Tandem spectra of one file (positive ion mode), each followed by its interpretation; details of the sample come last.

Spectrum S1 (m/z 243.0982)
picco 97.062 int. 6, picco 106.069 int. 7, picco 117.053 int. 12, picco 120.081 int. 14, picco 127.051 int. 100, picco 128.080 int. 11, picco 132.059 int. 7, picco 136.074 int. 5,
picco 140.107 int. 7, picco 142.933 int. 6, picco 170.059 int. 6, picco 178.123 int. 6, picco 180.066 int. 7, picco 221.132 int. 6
By mass alone: 140.107 C8H14NO+. It comes off at 1.1 min.

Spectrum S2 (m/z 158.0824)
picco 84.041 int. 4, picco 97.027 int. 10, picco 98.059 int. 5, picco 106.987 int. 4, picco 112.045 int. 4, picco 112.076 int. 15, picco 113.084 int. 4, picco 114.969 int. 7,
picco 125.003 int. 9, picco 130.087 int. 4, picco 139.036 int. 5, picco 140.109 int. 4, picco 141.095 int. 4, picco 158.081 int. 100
Losses from the precursor: CO to 130.087, CH2O2 to 112.076. By mass alone: 130.087 C6H12NO2+, 112.076 C6H10NO+. It comes off at 1.1 min.

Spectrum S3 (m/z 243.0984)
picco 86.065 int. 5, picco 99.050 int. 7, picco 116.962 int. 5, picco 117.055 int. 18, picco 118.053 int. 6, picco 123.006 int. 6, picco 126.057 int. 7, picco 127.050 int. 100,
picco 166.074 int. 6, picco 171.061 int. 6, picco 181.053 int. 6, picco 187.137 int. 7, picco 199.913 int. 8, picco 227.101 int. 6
Tentative composition C10H15N2O5+. It comes off at 1.1 min.
Annotated peaks: m/z 117.055 C5H9O3+ (loss of C5H6N2O2) | m/z 127.050 C5H7N2O2+ (loss of C5H8O3)
Candidates for C10H14N2O5 [M+H]+, with the chance of each: 0.16 Thymidine, Cc1cn(C2CC(O)C(CO)O2)c(=O)[nH]c1=O | 0.84 not listed

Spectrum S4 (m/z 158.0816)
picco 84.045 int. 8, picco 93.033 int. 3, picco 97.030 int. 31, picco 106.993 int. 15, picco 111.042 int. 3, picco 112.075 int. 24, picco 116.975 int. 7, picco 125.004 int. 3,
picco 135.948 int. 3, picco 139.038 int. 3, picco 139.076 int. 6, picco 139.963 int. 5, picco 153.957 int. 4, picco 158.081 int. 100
Tentative composition C7H12NO3+. It comes off at 1.1 min.
Annotated peaks: m/z 84.045 C4H6NO+ (loss of C3H6O2) | m/z 97.030 C5H5O2+ (loss of C2H7NO) | m/z 112.075 C6H10NO+ (loss of CH2O2) | m/z 158.081 precursor

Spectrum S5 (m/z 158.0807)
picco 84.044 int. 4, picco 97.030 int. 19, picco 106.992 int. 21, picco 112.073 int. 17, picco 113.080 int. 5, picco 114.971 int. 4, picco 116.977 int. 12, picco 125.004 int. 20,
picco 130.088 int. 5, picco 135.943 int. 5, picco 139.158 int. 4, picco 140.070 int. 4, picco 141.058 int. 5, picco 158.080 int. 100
The ion is C7H12NO3+. A better scan would help confirm this. It comes off at 1.1 min.

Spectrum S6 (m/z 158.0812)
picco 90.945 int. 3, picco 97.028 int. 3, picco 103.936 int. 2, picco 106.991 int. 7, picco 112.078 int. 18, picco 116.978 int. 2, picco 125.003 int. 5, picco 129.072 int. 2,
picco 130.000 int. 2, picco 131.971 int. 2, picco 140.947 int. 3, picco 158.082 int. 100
The ion is C7H12NO3+. It comes off at 1.2 min.

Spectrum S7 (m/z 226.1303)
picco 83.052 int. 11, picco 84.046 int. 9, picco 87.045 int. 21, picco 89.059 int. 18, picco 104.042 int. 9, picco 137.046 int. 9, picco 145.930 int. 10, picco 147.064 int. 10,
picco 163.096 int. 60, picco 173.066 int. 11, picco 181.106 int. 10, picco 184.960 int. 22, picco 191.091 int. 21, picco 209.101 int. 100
Tentative composition C9H16N5O2+. This spectrum alone may not be enough to confirm it. It comes off at 1.5 min.

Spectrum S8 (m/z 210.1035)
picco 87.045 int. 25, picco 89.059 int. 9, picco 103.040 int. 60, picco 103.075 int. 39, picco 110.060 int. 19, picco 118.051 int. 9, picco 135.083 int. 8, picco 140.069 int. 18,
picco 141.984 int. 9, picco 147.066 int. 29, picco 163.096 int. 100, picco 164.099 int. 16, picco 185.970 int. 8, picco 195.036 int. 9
Not annotated. It comes off at 1.5 min.

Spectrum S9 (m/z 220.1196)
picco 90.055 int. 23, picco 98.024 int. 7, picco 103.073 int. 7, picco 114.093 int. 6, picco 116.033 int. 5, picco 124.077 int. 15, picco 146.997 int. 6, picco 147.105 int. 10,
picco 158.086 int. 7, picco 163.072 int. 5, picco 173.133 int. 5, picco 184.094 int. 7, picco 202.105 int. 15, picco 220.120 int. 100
By mass alone: 90.055 C3H8NO2+. It comes off at 1.6 min.

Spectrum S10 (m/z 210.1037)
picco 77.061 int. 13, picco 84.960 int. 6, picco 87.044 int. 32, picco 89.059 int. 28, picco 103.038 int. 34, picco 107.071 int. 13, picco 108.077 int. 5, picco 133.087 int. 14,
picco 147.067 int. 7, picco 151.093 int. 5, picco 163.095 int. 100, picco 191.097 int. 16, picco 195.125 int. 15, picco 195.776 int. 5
By mass alone: 133.087 C6H13O3+. It comes off at 1.6 min.

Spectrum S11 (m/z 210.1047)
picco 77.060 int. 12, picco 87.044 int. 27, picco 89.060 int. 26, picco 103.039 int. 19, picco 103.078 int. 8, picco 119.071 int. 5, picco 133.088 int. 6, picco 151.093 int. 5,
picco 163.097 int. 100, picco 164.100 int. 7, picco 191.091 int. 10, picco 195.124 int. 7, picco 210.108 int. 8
No confident match or formula. It comes off at 1.6 min.

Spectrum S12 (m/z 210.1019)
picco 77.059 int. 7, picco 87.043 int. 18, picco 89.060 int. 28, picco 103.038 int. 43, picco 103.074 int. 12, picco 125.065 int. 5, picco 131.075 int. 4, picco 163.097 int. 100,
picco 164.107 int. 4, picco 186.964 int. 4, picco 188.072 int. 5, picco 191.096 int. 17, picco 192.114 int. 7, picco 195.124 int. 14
By mass alone: 89.060 C4H9O2+. Commonly read as 89.060 (polyethylene glycol unit), though other structures fit. It comes off at 1.6 min.

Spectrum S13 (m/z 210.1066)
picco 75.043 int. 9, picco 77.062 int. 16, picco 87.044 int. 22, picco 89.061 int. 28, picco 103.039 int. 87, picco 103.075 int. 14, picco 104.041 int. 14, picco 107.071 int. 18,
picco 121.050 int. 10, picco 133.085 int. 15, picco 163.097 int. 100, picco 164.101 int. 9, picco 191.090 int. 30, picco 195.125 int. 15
By mass alone: 103.039 C4H7O3+. It comes off at 1.7 min.

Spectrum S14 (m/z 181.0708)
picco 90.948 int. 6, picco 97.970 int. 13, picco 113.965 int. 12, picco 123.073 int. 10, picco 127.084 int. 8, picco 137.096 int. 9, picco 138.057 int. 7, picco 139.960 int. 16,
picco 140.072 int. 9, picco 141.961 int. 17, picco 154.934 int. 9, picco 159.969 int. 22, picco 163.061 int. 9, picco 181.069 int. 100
Losses from the precursor: H2O to 163.061. By mass alone: 163.061 C6H11O5+. Commonly read as 163.061 (hexose oxonium), though other structures fit. It comes off at 1.7 min.

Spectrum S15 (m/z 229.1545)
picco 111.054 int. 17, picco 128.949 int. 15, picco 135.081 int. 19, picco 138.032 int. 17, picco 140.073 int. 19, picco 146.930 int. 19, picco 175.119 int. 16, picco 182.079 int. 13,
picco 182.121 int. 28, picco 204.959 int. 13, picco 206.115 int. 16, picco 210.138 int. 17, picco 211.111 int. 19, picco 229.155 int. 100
The ion is C11H21N2O3+. A better scan would help confirm this. It comes off at 1.9 min.

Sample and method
Species: Homo sapiens
Acquired on: maXis
Preparation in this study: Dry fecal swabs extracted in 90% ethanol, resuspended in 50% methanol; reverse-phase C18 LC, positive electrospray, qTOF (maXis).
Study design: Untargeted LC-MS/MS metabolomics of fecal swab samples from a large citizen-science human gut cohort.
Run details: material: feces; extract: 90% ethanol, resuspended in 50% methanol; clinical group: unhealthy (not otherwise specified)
Study: AmericanGut3K dataset
Keywords: Fecal
